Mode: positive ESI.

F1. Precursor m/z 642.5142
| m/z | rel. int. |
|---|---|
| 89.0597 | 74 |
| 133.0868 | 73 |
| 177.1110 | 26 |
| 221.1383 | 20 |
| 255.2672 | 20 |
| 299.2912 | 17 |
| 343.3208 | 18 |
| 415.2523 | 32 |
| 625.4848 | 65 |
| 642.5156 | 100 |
Ion C33H72NO10+, likely [M+NH4]+ of C33H68O10; structure open. Retention 5.6 min.

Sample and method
Organism or sample type: Homo sapiens
MS platform: maXis
Run details: extract: 90% ethanol; material: feces (swab extract); method: RP C18 LC-MS/MS positive, maXis qTOF
Study: AMG 500 antibiotics 09222016
MassIVE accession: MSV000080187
